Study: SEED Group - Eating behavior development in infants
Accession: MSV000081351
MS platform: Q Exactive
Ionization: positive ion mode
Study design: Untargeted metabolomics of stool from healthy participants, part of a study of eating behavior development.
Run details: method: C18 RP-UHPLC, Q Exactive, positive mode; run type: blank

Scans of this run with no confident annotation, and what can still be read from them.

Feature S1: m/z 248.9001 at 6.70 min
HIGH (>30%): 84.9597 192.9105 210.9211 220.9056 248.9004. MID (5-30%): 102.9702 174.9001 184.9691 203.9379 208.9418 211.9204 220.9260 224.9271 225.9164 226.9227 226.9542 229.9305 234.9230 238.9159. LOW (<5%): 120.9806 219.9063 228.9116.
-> Reads as inorganic or metal-containing ion.

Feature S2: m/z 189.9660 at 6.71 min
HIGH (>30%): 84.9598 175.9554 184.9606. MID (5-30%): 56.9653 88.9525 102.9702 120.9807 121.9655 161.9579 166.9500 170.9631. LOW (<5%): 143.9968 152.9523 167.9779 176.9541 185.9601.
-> Reads as inorganic or metal-containing ion.

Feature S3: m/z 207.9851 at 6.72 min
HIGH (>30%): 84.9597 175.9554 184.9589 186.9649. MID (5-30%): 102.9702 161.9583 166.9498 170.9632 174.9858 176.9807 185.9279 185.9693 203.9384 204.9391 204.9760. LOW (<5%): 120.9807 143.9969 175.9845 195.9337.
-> Reads as inorganic or metal-containing ion.

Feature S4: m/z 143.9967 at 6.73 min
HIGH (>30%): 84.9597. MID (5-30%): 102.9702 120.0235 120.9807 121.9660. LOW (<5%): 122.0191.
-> Reads as inorganic or metal-containing ion.

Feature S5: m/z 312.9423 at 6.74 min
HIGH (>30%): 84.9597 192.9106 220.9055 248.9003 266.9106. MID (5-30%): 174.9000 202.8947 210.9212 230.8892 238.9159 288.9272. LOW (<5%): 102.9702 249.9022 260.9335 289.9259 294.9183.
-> Reads as inorganic or metal-containing ion.

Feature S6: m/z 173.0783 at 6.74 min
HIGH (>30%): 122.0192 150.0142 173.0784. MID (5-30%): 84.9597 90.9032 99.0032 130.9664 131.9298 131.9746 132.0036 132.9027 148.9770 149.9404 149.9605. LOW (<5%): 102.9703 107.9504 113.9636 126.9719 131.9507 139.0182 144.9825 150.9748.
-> Best ion formula, uncertain: C6H14NaO4+. This spectrum alone may not be enough to confirm it. Much of the strong signal is not assigned to this ion.

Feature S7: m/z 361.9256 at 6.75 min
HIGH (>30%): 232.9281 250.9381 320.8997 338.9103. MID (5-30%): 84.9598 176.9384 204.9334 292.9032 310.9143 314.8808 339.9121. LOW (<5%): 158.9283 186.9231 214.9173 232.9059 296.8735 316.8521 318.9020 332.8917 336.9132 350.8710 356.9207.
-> Reads as inorganic or metal-containing ion.

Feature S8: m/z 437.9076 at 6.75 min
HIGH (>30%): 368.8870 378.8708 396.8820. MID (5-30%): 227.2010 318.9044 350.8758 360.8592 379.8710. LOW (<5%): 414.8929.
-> Reads as inorganic or metal-containing ion.

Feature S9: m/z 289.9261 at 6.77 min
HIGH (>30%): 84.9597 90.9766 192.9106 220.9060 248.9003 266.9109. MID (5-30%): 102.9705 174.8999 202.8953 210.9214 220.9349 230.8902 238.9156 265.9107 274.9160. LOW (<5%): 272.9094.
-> Reads as inorganic or metal-containing ion.

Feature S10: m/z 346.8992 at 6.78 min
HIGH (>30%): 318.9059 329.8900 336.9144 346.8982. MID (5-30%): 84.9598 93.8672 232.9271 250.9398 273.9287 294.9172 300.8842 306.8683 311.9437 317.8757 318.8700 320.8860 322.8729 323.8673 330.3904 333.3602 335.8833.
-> Reads as inorganic or metal-containing ion.

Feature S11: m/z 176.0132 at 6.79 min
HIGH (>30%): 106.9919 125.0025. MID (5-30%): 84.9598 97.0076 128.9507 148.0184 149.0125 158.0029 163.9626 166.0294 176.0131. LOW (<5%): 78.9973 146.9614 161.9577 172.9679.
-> Reads as calcium adduct ion (CaC6H6N3O+).

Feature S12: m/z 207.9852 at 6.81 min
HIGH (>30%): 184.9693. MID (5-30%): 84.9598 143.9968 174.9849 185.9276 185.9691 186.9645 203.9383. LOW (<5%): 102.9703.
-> Reads as inorganic or metal-containing ion.

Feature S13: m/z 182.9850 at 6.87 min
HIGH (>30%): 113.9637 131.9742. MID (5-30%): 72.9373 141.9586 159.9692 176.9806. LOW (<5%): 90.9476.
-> Reads as inorganic or metal-containing ion.

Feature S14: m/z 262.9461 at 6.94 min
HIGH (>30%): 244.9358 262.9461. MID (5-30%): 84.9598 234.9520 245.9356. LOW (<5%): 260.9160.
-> Reads as inorganic or metal-containing ion.

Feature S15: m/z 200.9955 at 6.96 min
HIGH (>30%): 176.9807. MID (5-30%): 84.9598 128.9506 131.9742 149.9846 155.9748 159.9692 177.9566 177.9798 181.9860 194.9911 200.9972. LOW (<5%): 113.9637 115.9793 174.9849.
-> Reads as inorganic or metal-containing ion.
